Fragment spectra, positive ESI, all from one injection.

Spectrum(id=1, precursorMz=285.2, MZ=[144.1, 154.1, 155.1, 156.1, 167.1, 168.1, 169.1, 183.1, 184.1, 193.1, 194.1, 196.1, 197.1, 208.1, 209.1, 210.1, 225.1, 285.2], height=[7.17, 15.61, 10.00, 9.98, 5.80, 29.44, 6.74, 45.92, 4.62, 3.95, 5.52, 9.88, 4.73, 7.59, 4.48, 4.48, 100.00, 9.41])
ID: Likely formula C17H20N2O2 ([M+H]+, ion C17H21N2O2+). It comes off at 134 s.

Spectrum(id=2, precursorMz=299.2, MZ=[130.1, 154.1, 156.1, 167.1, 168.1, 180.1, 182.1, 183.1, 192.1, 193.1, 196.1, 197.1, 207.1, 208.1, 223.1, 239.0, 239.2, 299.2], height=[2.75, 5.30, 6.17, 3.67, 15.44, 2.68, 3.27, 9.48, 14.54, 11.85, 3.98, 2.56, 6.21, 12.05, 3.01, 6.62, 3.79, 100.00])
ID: Tentative composition C18H23N2O2+. It comes off at 136 s.

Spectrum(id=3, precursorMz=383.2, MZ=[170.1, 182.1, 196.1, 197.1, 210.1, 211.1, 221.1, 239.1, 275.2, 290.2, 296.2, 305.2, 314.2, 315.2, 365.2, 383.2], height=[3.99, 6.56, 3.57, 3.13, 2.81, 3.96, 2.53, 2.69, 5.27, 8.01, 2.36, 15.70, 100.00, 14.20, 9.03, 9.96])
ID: Likely formula C23H30N2O3 ([M+H]+, ion C23H31N2O3+). It comes off at 151 s.
Ranked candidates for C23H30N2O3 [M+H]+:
C=CC(C)(C)c1[nH]c2cccc3c2c1CC1N(C)CC(C)C(OC(C)=O)C31O (in silico): 0.17
none of these: 0.83

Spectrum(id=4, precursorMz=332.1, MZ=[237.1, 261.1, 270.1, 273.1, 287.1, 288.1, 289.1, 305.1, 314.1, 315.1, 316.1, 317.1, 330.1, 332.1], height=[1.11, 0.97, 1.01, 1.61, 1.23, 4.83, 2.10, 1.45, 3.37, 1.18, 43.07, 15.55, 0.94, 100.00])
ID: Likely formula C20H17N3O2 ([M+H]+, ion C20H18N3O2+). It comes off at 157 s.
Ranked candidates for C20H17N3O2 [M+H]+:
6,7-dimethoxy-N-naphthalen-1-ylquinazolin-4-amine, COc1cc2ncnc(Nc3cccc4ccccc34)c2cc1OC: 0.17
CC(O)c1cncc2c(=O)n3c(cc12)-c1[nH]c2ccccc2c1CC3: 0.08
none of these: 0.75

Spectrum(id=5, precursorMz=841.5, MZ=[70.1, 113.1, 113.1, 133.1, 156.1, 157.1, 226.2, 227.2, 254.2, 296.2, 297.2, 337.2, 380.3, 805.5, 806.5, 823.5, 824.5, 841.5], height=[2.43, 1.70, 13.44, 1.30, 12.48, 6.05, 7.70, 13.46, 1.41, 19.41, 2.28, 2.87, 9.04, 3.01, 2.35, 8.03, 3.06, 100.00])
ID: [M+H]+ of C46H72N4O10; probably CC(=CCC(O)C=CC(C)C(O)C=CCC(O)C=CCC(O)CC1CCCN1C(=N)N)C(O)C(C)CCC1C(C)=CC2C(O)C(O)CCC2C1(C)C(O)=C1C(=O)CNC1=O or a near isomer. It comes off at 165 s.
Ranked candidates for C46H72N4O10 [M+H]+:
CC(=CCC(O)C=CC(C)C(O)C=CCC(O)C=CCC(O)CC1CCCN1C(=N)N)C(O)C(C)CCC1C(C)=CC2C(O)C(O)CCC2C1(C)C(O)=C1C(=O)CNC1=O: 0.83
none of these: 0.17

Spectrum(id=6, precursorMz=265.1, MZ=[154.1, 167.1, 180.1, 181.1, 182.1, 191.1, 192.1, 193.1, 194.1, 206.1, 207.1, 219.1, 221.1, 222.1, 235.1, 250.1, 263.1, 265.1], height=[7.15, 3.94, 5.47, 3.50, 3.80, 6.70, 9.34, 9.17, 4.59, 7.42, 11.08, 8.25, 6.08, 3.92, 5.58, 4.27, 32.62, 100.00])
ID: Tentative composition C16H13N2O2+. It comes off at 173 s.
Ranked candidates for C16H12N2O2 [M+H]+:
O=Cc1ccc(=O)n2c1-c1[nH]c3ccccc3c1CC2: 0.29
Perlolyrine, OCc1ccc(-c2nccc3c2[nH]c2ccccc23)o1: 0.14
O=Cc1ccc2n(c1=O)CCc1c-2[nH]c2ccccc12: 0.03
none of these: 0.54

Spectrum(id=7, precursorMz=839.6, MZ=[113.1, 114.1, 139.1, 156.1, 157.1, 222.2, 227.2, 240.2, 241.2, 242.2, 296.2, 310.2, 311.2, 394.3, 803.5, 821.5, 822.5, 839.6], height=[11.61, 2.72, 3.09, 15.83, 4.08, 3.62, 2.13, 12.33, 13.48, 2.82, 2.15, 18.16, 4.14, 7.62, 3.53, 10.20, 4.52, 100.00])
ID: Tentatively CC(=CCC(O)CC1CCCN1C(=N)N)C(O)CC=CC(O)C(C)C=CC(O)CC=C(C)C(O)C(C)CCC1C(C)=CC2C(O)CCCC2C1(C)C(O)=C1C(=O)CNC1=O or a related isomer (C47H74N4O9, [M+H]+). It comes off at 176 s.
Ranked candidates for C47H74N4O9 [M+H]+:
CC(=CCC(O)CC1CCCN1C(=N)N)C(O)CC=CC(O)C(C)C=CC(O)CC=C(C)C(O)C(C)CCC1C(C)=CC2C(O)CCCC2C1(C)C(O)=C1C(=O)CNC1=O: 0.63
CC(=CCC(O)CC1CCCN1C(=N)N)C(O)CC=CC(O)C(C)C=CC(O)CC=C(C)C(O)C(C)CCC1C(C)=CC2CC(O)CCC2C1(C)C(O)=C1C(=O)CNC1=O: 0.07
none of these: 0.30

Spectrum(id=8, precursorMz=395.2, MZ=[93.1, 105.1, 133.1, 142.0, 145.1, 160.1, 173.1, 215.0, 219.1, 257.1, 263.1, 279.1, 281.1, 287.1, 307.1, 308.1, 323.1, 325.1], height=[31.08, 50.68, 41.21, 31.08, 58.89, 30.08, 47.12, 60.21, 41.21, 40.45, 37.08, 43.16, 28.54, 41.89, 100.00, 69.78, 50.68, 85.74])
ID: Tentative composition C23H32NaO4+. This ion alone may not settle the call. It comes off at 184 s.

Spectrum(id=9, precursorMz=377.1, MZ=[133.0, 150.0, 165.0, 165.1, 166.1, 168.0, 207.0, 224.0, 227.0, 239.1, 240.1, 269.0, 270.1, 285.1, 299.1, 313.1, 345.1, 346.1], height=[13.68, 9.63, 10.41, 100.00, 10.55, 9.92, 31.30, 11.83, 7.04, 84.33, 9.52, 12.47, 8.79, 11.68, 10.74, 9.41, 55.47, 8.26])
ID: Likely formula C19H20O8 ([M+H]+, ion C19H21O8+). It comes off at 192 s.
Ranked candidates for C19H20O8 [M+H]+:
Pseudocercone A, COC(=O)c1cc(OC)c(C(=O)c2c(O)cc(C)cc2OC)c(O)c1OC: 0.30
Asperfumin, COC(=O)c1c(OC)c(O)cc(OC)c1C(=O)c1c(O)cc(C)cc1OC: 0.28
none of these: 0.42

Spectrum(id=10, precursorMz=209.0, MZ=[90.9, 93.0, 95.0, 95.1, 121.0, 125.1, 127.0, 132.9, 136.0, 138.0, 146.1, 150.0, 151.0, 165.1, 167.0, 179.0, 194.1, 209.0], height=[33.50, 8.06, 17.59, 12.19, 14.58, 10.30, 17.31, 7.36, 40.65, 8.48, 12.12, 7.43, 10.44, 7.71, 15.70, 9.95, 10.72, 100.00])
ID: Ion formula C10H9O5+; adduct and structure open. This scan alone may not settle the call. It comes off at 194 s.

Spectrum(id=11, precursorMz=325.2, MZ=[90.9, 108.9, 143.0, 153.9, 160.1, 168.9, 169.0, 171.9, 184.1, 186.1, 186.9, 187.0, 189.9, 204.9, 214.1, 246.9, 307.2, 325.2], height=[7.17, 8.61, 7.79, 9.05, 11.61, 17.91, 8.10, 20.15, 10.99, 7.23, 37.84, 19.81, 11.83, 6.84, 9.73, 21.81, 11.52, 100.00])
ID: Tentative composition C20H25N2O2+. It comes off at 202 s.

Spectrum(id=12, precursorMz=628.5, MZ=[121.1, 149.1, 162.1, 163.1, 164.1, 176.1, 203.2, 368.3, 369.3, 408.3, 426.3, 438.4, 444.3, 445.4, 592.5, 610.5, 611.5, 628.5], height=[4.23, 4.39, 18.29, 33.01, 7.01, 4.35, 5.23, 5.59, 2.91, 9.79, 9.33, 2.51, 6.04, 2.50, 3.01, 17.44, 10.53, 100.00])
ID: Tentative composition C39H66NO5+. It comes off at 222 s.

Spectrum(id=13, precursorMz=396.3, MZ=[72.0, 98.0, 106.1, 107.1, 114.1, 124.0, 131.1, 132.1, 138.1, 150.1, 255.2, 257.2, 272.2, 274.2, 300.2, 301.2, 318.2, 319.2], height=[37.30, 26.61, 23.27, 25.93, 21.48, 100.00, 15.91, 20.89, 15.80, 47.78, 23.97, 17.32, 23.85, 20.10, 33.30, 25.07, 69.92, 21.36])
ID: Tentative composition C22H38NO5+. It comes off at 223 s.

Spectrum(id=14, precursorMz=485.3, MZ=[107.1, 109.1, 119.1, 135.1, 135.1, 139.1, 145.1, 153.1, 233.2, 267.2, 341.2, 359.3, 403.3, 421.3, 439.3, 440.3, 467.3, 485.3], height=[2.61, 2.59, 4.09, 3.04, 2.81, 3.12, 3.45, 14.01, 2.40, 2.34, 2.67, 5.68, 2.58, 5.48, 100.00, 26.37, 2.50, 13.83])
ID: Likely formula C30H44O5 ([M+H]+, ion C30H45O5+). It comes off at 245 s.
Ranked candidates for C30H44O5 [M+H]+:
CC1C(=O)C(O)=CC2C3(C)CCC4(C)C5CC(C)(C(=O)O)CCC5(C)CCC4(C)C3CCC12C=O: 0.15
CC1(C(=O)O)CCC2(C)CCC3(C)C(CC(=O)C4C5(C)C=C(O)C(=O)C(C)(C)C5CCC43C)C2C1: 0.05
none of these: 0.80

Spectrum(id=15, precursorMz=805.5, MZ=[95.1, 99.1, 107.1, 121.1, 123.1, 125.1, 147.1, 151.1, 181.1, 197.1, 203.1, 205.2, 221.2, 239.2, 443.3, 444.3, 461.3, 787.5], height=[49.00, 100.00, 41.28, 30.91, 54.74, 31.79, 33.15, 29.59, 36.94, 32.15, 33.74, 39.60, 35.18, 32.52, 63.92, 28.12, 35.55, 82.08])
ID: [M+H]+ of C45H72O12; best candidate, uncertain: Oligomycin B, CCC1C=CC=CCC(C)C(O)C(C)(O)C(=O)C(C)C(O)C(C)C(=O)C(C)C(O)C(C)C=CC(=O)OC2C(C)C(CC1)OC1(OC(CC(C)O)C(C)CC1=O)C2C. It comes off at 248 s.
Ranked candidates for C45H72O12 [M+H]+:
Oligomycin B, CCC1C=CC=CCC(C)C(O)C(C)(O)C(=O)C(C)C(O)C(C)C(=O)C(C)C(O)C(C)C=CC(=O)OC2C(C)C(CC1)OC1(OC(CC(C)O)C(C)CC1=O)C2C: 0.59
41-Demethylhomooligomycin B, CCC1C2OC(=O)C=CC(C)C(O)C(C)C(=O)C(C)C(O)C(C)C(=O)C(C)(O)C(O)C(C)CC=CC=CC(C)CCC(OC13OC(CC(C)O)C(C)CC3=O)C2C: 0.04
none of these: 0.37

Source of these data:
Instrument: Maxis II HD Bruker q-TOF
Run type: standard
Title: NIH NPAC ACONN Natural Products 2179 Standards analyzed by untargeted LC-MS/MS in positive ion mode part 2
